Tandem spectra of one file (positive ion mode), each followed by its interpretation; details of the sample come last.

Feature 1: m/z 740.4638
74.097 [126]
87.044 [191] = C4H7O2+
89.060 [999] = C4H9O2+ (piece *CCOCCO)
133.086 [317] = C6H13O3+ (piece *CCOCCOCCO)
179.161 [56]
219.033 [154]
219.059 [122]
303.326 [79]
600.487 [60]
Result: [M+NH4]+ of C32H66O17, probably HO-PEG16-OH, OCCOCCOCCOCCOCCOCCOCCOCCOCCOCCOCCOCCOCCOCCOCCOCCO. Elutes at 259 s.
Chance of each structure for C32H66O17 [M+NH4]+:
  HO-PEG16-OH, OCCOCCOCCOCCOCCOCCOCCOCCOCCOCCOCCOCCOCCOCCOCCOCCO 0.80
  not listed 0.20

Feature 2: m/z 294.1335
138.092 [207] = C8H12NO+
139.039 [162] = C7H7O3+
150.091 [968] = C9H12NO+
188.107 [75] = C12H14NO+
202.122 [175]
230.118 [192] = C14H16NO2+
248.128 [152] = C14H18NO3+
258.112 [606] = C15H16NO3+
276.123 [999] = C15H18NO4+
294.133 [659] = precursor
Result: C15H20NO5+; most likely C15H19NO5 as [M+H]+. No structure assigned. Elutes at 260 s.

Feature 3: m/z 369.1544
74.097 [999]
157.101 [250] = C12H13+
159.080 [250] = C11H11O+
173.096 [252] = C12H13O+
177.091 [255] = C11H13O2+
185.097 [280] = C13H13O+
189.091 [252] = C12H13O2+
218.042 [284]
231.101 [264]
245.117 [274] = C15H17O3+
Result: C18H25O8+; most likely C18H24O8 as [M+H]+. No structure assigned. Elutes at 260 s.

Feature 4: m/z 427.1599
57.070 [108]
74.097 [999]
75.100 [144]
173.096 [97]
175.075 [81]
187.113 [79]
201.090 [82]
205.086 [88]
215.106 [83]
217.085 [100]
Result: The ion is C20H27O10+. A better scan would help confirm this. Much of the strong signal is not assigned to this ion. Elutes at 261 s.

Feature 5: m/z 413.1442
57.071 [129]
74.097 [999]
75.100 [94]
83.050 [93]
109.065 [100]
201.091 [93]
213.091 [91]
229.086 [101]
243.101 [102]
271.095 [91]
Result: C19H25O10+; most likely C19H24O10 as [M+H]+. No structure assigned. Much of the strong signal is not assigned to this ion. Elutes at 264 s.

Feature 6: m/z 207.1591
55.055 [188] = C4H7+
57.071 [373] = C4H9+
85.029 [330] = C4H5O2+
89.060 [999] = C4H9O2+
101.096 [140] = C6H13O+
105.070 [95] = C8H9+
119.086 [113] = C9H11+
123.117 [102] = C9H15+
147.081 [120]
161.096 [100]
Result: Likely Triethylene glycol monobutyl ether, CCCCOCCOCCOCCO or a close isomer (C10H22O4, [M+H]+). Elutes at 265 s.
Chance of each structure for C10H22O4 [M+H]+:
  Triethylene glycol monobutyl ether, CCCCOCCOCCOCCO 0.50
  not listed 0.50

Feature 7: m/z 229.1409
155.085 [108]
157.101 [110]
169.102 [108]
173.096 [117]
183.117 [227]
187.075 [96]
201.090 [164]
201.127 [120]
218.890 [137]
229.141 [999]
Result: The ion is C10H22NaO4+. Another ion of the same compound would help confirm this. Elutes at 265 s.

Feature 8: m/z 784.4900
80.032 [55]
87.045 [194] = C4H7O2+
89.060 [999] = C4H9O2+ (piece *CCOCCO)
133.086 [411] = C6H13O3+ (piece *CCOCCOCCO)
193.886 [51]
218.026 [359]
241.305 [54]
303.338 [74]
774.350 [52]
Result: [M+NH4]+ of C34H70O18, probably HO-PEG17-OH, OCCOCCOCCOCCOCCOCCOCCOCCOCCOCCOCCOCCOCCOCCOCCOCCOCCO. Likely class: Organooxygen compounds. Elutes at 267 s.
Chance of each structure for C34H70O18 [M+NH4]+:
  HO-PEG17-OH, OCCOCCOCCOCCOCCOCCOCCOCCOCCOCCOCCOCCOCCOCCOCCOCCOCCO 0.83
  not listed 0.17

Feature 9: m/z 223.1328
107.086 [61] = C8H11+
121.101 [64] = C9H13+
139.075 [87] = C8H11O2+
159.116 [60] = C12H15+
163.075 [65] = C10H11O2+
177.091 [66] = C11H13O2+
177.127 [57]
179.107 [144] = C11H15O2+
205.122 [217] = C13H17O2+
223.132 [999] = precursor
Result: C13H19O3+; most likely C13H18O3 as [M+H]+. No structure assigned. Elutes at 267 s.

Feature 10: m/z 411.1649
74.097 [999]
189.091 [175] = C12H13O2+
201.091 [165] = C13H13O2+
215.107 [182] = C14H15O2+
217.924 [253]
227.107 [176] = C15H15O2+
255.101 [185]
269.118 [162] = C17H17O3+
287.090 [161]
287.128 [196] = C17H19O4+
Result: C20H27O9+; most likely C20H26O9 as [M+H]+. No structure assigned. Elutes at 270 s.

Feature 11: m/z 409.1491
74.097 [999]
199.112 [220] = C14H15O+
201.091 [208] = C13H13O2+
211.112 [239] = C15H15O+
213.091 [219] = C14H13O2+
243.101 [273]
257.117 [267]
331.119 [239] = C18H19O6+
345.132 [279]
409.155 [418] = precursor
Result: C20H25O9+; most likely C20H24O9 as [M+H]+. No structure assigned. Elutes at 270 s.
Chance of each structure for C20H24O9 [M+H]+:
  Eurycomanone, C=C1C(O)C2(O)OCC34C(CC5C(C)=CC(=O)C(O)C5(C)C23)OC(=O)C(O)C14O 0.20
  CC1=CC(=O)C(O)C2(C)C1CC1OC(=O)C(O)C3(O)C(C)C4(O)C(=O)OCC13C42 0.11
  CC1C(=O)OC2C(O)C34C5CC(C(C)(C)C)C36CC(=O)OC6OC4(C(=O)O5)C12O 0.07
  CC1C(=O)OC2CC34C5OC(=O)C3(OC3OC(=O)C(O)C34C(C(C)(C)C)C5O)C21 0.04
  not listed 0.58

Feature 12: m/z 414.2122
57.071 [104] = C4H9+
73.029 [81] = C3H5O2+
74.097 [999]
80.055 [77]
87.044 [47] = C4H7O2+
89.060 [373] = C4H9O2+
102.068 [39]
133.086 [140] = C6H13O3+
179.166 [45]
218.069 [58]
Result: Tentative composition C20H32NO8+. Elutes at 272 s.

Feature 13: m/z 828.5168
87.045 [229] = C4H7O2+
89.060 [999] = C4H9O2+
131.070 [59] = C6H11O3+
133.086 [462] = C6H13O3+
213.181 [43]
303.335 [65]
370.880 [54]
Result: [M+NH4]+ of C36H74O19; best candidate, uncertain: OCCOCCOCCOCCOCCOCCOCCOCCOCCOCCOCCOCCOCCOCCOCCOCCOCCOCCO. Elutes at 273 s.
Chance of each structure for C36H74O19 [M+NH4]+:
  OCCOCCOCCOCCOCCOCCOCCOCCOCCOCCOCCOCCOCCOCCOCCOCCOCCOCCO 0.69
  not listed 0.31

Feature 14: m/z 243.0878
155.085 [18]
169.102 [19]
172.087 [248] = C10H10N3+
183.118 [22]
197.132 [35]
198.067 [41] = C11H8N3O+
200.082 [71] = C11H10N3O+
216.077 [247] = C11H10N3O2+
218.154 [24]
243.087 [999] = precursor
Result: [M+H]+ of C12H10N4O2; best candidate, uncertain: lumichrome, Cc1cc2nc3[nH]c(=O)[nH]c(=O)c3nc2cc1C. Elutes at 277 s.
Chance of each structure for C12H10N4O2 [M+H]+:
  lumichrome, Cc1cc2nc3[nH]c(=O)[nH]c(=O)c3nc2cc1C 0.66
  8,9-dimethyl-1H-pyrimido[5,4-c]cinnoline-2,4-dione, Cc1cc2nnc3c(=O)[nH]c(=O)[nH]c3c2cc1C 0.07
  not listed 0.27

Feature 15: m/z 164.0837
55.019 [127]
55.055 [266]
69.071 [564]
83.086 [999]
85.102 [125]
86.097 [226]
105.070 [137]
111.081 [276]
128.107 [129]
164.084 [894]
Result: Precursor loses HCl to 128.107. Low-mass fragments fit 128.107 C7H14NO+, 111.081 C7H11O+, 105.070 C8H9+, 86.097 C5H12N+, 85.102 C6H13+, 83.086 C6H11+, 69.071 C5H9+. Elutes at 280 s.

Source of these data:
Source given for the study: environmental samples
Instrument: Q Exactive
This injection: material: seawater dissolved organic matter (PPL extract); method: LC-MS/MS positive mode, Q Exactive; setting: CTD cast seawater
Study: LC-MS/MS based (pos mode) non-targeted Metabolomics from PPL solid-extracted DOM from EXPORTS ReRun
